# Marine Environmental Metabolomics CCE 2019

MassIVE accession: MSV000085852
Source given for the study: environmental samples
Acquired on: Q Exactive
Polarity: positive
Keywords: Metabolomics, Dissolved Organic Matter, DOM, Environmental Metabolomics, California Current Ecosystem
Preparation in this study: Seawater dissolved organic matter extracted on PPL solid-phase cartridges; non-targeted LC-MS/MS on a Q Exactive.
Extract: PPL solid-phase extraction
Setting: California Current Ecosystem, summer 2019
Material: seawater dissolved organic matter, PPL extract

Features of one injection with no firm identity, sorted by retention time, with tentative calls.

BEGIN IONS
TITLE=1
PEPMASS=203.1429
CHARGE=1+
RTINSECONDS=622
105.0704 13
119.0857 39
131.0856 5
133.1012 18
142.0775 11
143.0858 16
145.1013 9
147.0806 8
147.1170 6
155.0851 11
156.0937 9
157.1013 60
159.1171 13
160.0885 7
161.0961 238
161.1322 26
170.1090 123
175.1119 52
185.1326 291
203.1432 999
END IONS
C14H19O+; most likely C14H18O as [M+H]+. No structure assigned. (p = 0.72).
Peak assignments: 105.0704 C8H9+ loss of C6H10O | 119.0857 C9H11+ loss of C5H8O | 133.1012 C10H13+ loss of C4H6O | 143.0858 C11H11+ loss of C3H8O | 159.1171 C12H15+ loss of C2H4O | 161.0961 C11H13O+ loss of C3H6 | 161.1322 C12H17+ loss of C2H2O | 170.1090 C13H14+• | 175.1119 C12H15O+ loss of C2H4 | 185.1326 C14H17+ loss of H2O | 203.1432 precursor

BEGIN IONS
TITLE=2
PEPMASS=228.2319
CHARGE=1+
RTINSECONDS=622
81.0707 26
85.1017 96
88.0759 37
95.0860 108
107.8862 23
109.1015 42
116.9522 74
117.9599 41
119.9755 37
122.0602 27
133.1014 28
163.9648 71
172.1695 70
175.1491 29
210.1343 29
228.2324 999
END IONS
C14H30NO+; most likely C14H29NO as [M+H]+. No structure assigned. A better scan would help confirm this. (p = 0.80).
Structure candidates for C14H29NO [M+H]+, most likely first: Tetradecanamide, CCCCCCCCCCCCCC(N)=O, p=12% | none of these, p=88%
Peak assignments: 81.0707 C6H9+ | 85.1017 C6H13+ | 88.0759 C4H10NO+ | 95.0860 C7H11+ | 109.1015 C8H13+ | 172.1695 C10H22NO+ loss of C4H8 | 228.2324 precursor

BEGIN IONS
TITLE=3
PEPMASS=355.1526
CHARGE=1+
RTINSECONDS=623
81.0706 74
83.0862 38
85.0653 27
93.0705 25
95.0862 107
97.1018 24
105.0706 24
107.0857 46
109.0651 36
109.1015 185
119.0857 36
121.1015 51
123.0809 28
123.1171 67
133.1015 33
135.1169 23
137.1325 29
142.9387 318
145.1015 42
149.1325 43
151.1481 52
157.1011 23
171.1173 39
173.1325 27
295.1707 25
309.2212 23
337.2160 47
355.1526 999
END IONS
Ion formula probably C19H24NaO5+. Another ion of the same compound would help confirm this. (p = 0.57).
Peak assignments: 81.0706 C6H9+ | 83.0862 C6H11+ | 85.0653 C5H9O+ | 93.0705 C7H9+ | 95.0862 C7H11+ | 97.1018 C7H13+ | 105.0706 C8H9+ | 107.0857 C8H11+ | 109.0651 C7H9O+ | 109.1015 C8H13+ | 119.0857 C9H11+ | 121.1015 C9H13+ | 123.0809 C8H11O+ | 123.1171 C9H15+ | 133.1015 C10H13+ | 135.1169 C10H15+ | 137.1325 C10H17+ | 145.1015 C11H13+ | 149.1325 C11H17+ | 151.1481 C11H19+ | 171.1173 C13H15+ | 173.1325 C13H17+ | 355.1526 precursor

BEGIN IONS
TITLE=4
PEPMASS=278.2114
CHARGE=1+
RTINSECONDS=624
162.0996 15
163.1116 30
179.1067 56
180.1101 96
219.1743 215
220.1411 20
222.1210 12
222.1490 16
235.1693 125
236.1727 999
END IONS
Ion formula probably C17H28NO2+.

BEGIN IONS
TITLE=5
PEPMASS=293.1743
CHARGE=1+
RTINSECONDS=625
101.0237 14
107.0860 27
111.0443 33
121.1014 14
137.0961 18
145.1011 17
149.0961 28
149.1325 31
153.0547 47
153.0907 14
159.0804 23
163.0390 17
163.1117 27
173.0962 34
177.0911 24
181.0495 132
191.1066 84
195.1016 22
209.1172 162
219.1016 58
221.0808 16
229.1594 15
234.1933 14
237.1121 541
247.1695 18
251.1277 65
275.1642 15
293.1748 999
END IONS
C17H25O4+; most likely C17H24O4 as [M+H]+. No structure assigned. (p = 0.81).
Peak assignments: 107.0860 C8H11+ | 111.0443 C6H7O2+ | 149.0961 C10H13O+ | 149.1325 C11H17+ | 153.0547 C8H9O3+ | 159.0804 C11H11O+ | 163.1117 C11H15O+ | 177.0911 C11H13O2+ | 181.0495 C9H9O4+ | 191.1066 C12H15O2+ | 195.1016 C11H15O3+ loss of C6H10O | 209.1172 C12H17O3+ loss of C5H8O | 219.1016 C13H15O3+ loss of C4H10O | 237.1121 C13H17O4+ loss of C4H8 | 251.1277 C14H19O4+ loss of C3H6 | 293.1748 precursor

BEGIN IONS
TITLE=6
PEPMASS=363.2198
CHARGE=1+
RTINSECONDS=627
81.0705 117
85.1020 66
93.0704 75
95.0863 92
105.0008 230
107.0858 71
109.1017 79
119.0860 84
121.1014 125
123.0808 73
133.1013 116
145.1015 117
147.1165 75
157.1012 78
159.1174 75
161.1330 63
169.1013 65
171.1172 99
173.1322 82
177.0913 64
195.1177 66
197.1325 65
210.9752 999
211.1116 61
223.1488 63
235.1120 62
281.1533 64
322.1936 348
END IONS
Ion formula C18H35O5S+; adduct and structure open. A better scan would help confirm this.

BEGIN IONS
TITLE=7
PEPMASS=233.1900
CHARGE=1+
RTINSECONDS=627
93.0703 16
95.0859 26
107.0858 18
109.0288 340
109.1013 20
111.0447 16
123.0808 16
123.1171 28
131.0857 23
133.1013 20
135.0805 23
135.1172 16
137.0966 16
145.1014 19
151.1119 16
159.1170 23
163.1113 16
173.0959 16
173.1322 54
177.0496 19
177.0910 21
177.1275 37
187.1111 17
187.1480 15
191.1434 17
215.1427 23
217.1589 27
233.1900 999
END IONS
Ion formula C16H25O+; adduct and structure open.

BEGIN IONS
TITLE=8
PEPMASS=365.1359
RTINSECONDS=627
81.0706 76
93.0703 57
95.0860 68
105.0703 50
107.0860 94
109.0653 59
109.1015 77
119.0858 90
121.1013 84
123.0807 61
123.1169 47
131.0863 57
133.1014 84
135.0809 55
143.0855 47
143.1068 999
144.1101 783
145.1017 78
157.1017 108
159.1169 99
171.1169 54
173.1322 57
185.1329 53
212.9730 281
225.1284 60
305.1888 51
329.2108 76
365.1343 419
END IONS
C20H22NaO5+; most likely C20H22O5 as [M+Na]+. No structure assigned. (p = 0.87).
Peak assignments: 81.0706 C6H9+ | 93.0703 C7H9+ | 95.0860 C7H11+ | 105.0703 C8H9+ | 107.0860 C8H11+ | 109.0653 C7H9O+ | 109.1015 C8H13+ | 119.0858 C9H11+ | 121.1013 C9H13+ | 123.0807 C8H11O+ | 123.1169 C9H15+ | 131.0863 C10H11+ | 133.1014 C10H13+ | 135.0809 C9H11O+ | 143.0855 C11H11+ | 143.1068 C8H15O2+ | 145.1017 C11H13+ | 159.1169 C12H15+ | 171.1169 C13H15+ | 173.1322 C13H17+ | 185.1329 C14H17+ | 225.1284 C16H17O+ | 365.1343 precursor

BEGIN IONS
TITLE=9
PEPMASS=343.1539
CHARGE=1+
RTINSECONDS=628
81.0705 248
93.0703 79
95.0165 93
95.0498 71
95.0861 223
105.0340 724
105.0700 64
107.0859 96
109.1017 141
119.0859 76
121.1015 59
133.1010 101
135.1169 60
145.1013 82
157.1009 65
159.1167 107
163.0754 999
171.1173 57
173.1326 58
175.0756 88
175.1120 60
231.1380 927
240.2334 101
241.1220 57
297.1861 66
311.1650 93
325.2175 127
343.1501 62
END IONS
[M+H]+ of C20H22O5; probably Di(propylene glycol) dibenzoate, CC(COCC(C)OC(=O)c1ccccc1)OC(=O)c1ccccc1 or a near isomer. Class: Benzene and substituted derivatives. (p = 0.76).
Structure candidates for C20H22O5 [M+H]+, most likely first: Di(propylene glycol) dibenzoate, CC(COCC(C)OC(=O)c1ccccc1)OC(=O)c1ccccc1, p=14% | 2-(2-benzoyloxypropoxy)propyl benzoate, CC(COC(=O)c1ccccc1)OCC(C)OC(=O)c1ccccc1, p=3% | 1-(1-benzoyloxypropoxy)propyl benzoate, CCC(OC(=O)c1ccccc1)OC(CC)OC(=O)c1ccccc1, p=3% | none of these, p=80%
Peak assignments: 81.0705 C6H9+ | 93.0703 C7H9+ | 95.0498 C6H7O+ | 95.0861 C7H11+ | 105.0340 C7H5O+ | 105.0700 C8H9+ | 107.0859 C8H11+ | 109.1017 C8H13+ | 119.0859 C9H11+ | 121.1015 C9H13+ | 133.1010 C10H13+ | 135.1169 C10H15+ | 145.1013 C11H13+ | 159.1167 C12H15+ | 163.0754 C10H11O2+ | 171.1173 C13H15+ | 173.1326 C13H17+ | 175.0756 C11H11O2+ | 175.1120 C12H15O+ | 231.1380 C15H19O2+

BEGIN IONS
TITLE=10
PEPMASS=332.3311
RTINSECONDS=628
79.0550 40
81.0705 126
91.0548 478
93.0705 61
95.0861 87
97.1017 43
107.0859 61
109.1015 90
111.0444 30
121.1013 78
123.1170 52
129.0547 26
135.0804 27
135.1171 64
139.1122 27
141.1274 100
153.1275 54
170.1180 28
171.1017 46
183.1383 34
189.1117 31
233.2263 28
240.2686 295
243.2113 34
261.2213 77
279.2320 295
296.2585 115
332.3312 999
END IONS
Tentatively Benzyl-dimethyl-tetradecylammonium, CCCCCCCCCCCCCC[N+](C)(C)Cc1ccccc1 or a related isomer (C23H42N, [M]+). Class: Benzene and substituted derivatives. (p = 0.61).
Structure candidates for C23H42N [M]+, most likely first: Benzyl-dimethyl-tetradecylammonium, CCCCCCCCCCCCCC[N+](C)(C)Cc1ccccc1, p=61% | none of these, p=39%
Peak assignments: 79.0550 C6H7+ | 81.0705 C6H9+ | 91.0548 C7H7+ | 93.0705 C7H9+ | 95.0861 C7H11+ | 97.1017 C7H13+ | 107.0859 C8H11+ | 109.1015 C8H13+ | 121.1013 C9H13+ | 123.1170 C9H15+ | 135.1171 C10H15+ | 233.2263 C17H29+ loss of C6H13N | 240.2686 C16H34N+ loss of C7H8 | 332.3312 precursor

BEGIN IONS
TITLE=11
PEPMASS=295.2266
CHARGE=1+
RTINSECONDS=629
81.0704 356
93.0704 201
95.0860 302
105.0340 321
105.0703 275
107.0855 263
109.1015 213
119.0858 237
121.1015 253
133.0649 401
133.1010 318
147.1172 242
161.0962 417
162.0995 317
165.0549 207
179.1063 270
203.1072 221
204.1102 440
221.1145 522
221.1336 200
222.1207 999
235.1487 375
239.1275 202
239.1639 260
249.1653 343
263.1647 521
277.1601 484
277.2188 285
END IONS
C18H31O3+; most likely C18H30O3 as [M+H]+. No structure assigned. (p = 0.78).
Peak assignments: 81.0704 C6H9+ | 93.0704 C7H9+ | 95.0860 C7H11+ | 105.0340 C7H5O+ | 105.0703 C8H9+ | 107.0855 C8H11+ | 109.1015 C8H13+ | 119.0858 C9H11+ | 121.1015 C9H13+ | 133.0649 C9H9O+ | 133.1010 C10H13+ | 147.1172 C11H15+ | 161.0962 C11H13O+ | 179.1063 C11H15O2+

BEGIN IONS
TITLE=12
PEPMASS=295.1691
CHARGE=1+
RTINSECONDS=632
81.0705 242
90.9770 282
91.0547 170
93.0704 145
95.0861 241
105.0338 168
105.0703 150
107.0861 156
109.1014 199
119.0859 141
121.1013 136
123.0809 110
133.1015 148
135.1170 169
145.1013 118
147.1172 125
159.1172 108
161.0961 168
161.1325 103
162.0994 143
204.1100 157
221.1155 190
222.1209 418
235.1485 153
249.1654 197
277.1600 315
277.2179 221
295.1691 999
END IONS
Ion formula probably C20H23O2+. (p = 0.86).
Peak assignments: 81.0705 C6H9+ | 91.0547 C7H7+ | 93.0704 C7H9+ | 95.0861 C7H11+ | 105.0338 C7H5O+ | 105.0703 C8H9+ | 107.0861 C8H11+ | 109.1014 C8H13+ | 119.0859 C9H11+ | 121.1013 C9H13+ | 123.0809 C8H11O+ | 133.1015 C10H13+ | 135.1170 C10H15+ | 145.1013 C11H13+ | 147.1172 C11H15+ | 159.1172 C12H15+ | 161.0961 C11H13O+ | 161.1325 C12H17+ | 235.1485 C18H19+ loss of C2H4O2 | 249.1654 C19H21+ loss of CH2O2 | 277.1600 C20H21O+ loss of H2O | 295.1691 precursor

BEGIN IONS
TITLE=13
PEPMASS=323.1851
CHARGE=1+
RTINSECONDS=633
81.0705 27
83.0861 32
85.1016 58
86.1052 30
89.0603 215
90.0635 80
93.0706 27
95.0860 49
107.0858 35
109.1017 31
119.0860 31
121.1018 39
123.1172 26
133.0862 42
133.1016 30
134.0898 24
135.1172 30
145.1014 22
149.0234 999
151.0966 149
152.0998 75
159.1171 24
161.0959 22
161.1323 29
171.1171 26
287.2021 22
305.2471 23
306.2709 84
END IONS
C18H27O5+; most likely C18H26O5 as [M+H]+. No structure assigned. (p = 0.81).
Structure candidates for C18H26O5 [M+H]+, most likely first: 6-Hydroxy Monopropylheptylphthalate, CCCC(CCCC(C)O)COC(=O)c1ccccc1C(=O)O, p=31% | 2-(7-hydroxy-4,5-dimethyloctoxy)carbonylbenzoic acid, CC(O)CC(C)C(C)CCCOC(=O)c1ccccc1C(=O)O, p=6% | 2-(9-hydroxydecoxycarbonyl)benzoic acid, CC(O)CCCCCCCCOC(=O)c1ccccc1C(=O)O, p=3% | none of these, p=60%
Peak assignments: 85.1016 C6H13+ | 95.0860 C7H11+ | 149.0234 C8H5O3+ | 151.0966 C6H15O4+

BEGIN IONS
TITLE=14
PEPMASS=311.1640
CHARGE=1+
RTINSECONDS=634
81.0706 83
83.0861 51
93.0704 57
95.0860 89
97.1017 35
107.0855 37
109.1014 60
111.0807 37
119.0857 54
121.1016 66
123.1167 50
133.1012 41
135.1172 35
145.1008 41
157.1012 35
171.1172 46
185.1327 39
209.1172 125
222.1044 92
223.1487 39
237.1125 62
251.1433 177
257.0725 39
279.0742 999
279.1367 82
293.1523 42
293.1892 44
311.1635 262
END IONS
Ion formula probably C20H23O3+.

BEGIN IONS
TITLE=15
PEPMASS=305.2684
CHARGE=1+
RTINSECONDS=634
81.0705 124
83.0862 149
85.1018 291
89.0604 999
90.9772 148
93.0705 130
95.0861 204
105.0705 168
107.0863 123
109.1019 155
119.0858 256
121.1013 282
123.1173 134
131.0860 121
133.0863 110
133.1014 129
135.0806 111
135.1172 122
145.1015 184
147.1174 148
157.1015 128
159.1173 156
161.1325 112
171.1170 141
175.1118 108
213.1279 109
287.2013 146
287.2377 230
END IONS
C17H37O4+; most likely C17H36O4 as [M+H]+. No structure assigned. Class: Organooxygen compounds. A better scan would help confirm this. (p = 0.92).
Structure candidates for C17H36O4 [M+H]+, most likely first: 2-[2-(2-undecoxyethoxy)ethoxy]ethanol, CCCCCCCCCCCOCCOCCOCCO, p=24% | none of these, p=76%
Peak assignments: 81.0705 C6H9+ | 83.0862 C6H11+ | 85.1018 C6H13+ | 93.0705 C7H9+ | 95.0861 C7H11+ | 105.0705 C8H9+ | 107.0863 C8H11+ | 109.1019 C8H13+ | 119.0858 C9H11+ | 121.1013 C9H13+ | 123.1173 C9H15+ | 133.1014 C10H13+ | 135.1172 C10H15+ | 147.1174 C11H15+ | 161.1325 C12H17+

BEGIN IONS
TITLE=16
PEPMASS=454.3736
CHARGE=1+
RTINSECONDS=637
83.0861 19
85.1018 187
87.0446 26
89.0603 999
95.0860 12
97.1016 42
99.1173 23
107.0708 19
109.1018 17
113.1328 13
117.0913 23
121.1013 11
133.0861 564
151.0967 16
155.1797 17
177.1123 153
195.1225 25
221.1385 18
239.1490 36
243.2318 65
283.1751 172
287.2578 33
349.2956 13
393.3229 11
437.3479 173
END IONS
Tentatively CCCCCCCCCCCOCCOCCOCCOCCOCCOCCO or a related isomer (C23H48O7, [M+NH4]+). (p = 0.66).
Structure candidates for C23H48O7 [M+NH4]+, most likely first: CCCCCCCCCCCOCCOCCOCCOCCOCCOCCO, p=66% | none of these, p=34%
Peak assignments: 85.1018 C6H13+ | 89.0603 C4H9O2+ | 97.1016 C7H13+ | 133.0861 C6H13O3+ | 177.1123 C8H17O4+ | 243.2318 C15H31O2+ | 283.1751 C12H27O7+ | 437.3479 C23H49O7+ loss of NH3

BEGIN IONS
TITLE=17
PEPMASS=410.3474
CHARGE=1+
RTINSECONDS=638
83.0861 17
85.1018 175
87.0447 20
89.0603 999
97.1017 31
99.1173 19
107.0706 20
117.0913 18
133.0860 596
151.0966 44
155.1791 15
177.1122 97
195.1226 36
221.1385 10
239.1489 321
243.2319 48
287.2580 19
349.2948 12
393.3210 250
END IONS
Tentatively 2-[2-[2-[2-(2-undecoxyethoxy)ethoxy]ethoxy]ethoxy]ethanol, CCCCCCCCCCCOCCOCCOCCOCCOCCO or a related isomer (C21H44O6, [M+NH4]+). Class: Organooxygen compounds. (p = 0.66).
Structure candidates for C21H44O6 [M+NH4]+, most likely first: 2-[2-[2-[2-(2-undecoxyethoxy)ethoxy]ethoxy]ethoxy]ethanol, CCCCCCCCCCCOCCOCCOCCOCCOCCO, p=66% | CC(C)CCCCCCCCOCCOCCOCCOCCOCCO, p=5% | none of these, p=29%
Peak assignments: 85.1018 C6H13+ | 151.0966 C6H15O4+ | 239.1489 C10H23O6+

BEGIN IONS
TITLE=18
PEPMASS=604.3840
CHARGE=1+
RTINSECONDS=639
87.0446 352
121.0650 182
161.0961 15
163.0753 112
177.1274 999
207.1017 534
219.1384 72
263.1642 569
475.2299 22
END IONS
[M+NH4]+ of C34H50O8, probably Cc1cc(CCC(=O)OCCOCCOCCOC(=O)CCc2cc(C)c(O)c(C(C)(C)C)c2)cc(C(C)(C)C)c1O. (p = 0.85).
Structure candidates for C34H50O8 [M+NH4]+, most likely first: Cc1cc(CCC(=O)OCCOCCOCCOC(=O)CCc2cc(C)c(O)c(C(C)(C)C)c2)cc(C(C)(C)C)c1O, p=85% | none of these, p=15%
Peak assignments: 87.0446 C4H7O2+ | 121.0650 C8H9O+ | 163.0753 C10H11O2+ | 177.1274 C12H17O+ (*Cc1cc(C)c(O)c(C(C)(C)C)c1) | 207.1017 C12H15O3+ | 219.1384 C14H19O2+ (*C(=O)CCc1cc(C)c(O)c(C(C)(C)C)c1) | 263.1642 C16H23O3+ (*CCOC(=O)CCc1cc(C)c(O)c(C(C)(C)C)c1)

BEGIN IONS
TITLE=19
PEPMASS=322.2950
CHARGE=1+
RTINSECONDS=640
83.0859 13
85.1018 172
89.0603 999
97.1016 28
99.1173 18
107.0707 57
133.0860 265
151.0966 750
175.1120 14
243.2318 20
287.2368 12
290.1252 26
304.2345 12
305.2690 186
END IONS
Tentatively 2-[2-(2-undecoxyethoxy)ethoxy]ethanol, CCCCCCCCCCCOCCOCCOCCO or a related isomer (C17H36O4, [M+NH4]+). (p = 0.69).
Structure candidates for C17H36O4 [M+NH4]+, most likely first: 2-[2-(2-undecoxyethoxy)ethoxy]ethanol, CCCCCCCCCCCOCCOCCOCCO, p=69% | 2-[2-[2-(9-methyldecoxy)ethoxy]ethoxy]ethanol, CC(C)CCCCCCCCOCCOCCOCCO, p=7% | none of these, p=24%
Peak assignments: 85.1018 C6H13+ | 107.0707 C4H11O3+ | 151.0966 C6H15O4+ | 305.2690 C17H37O4+ loss of NH3
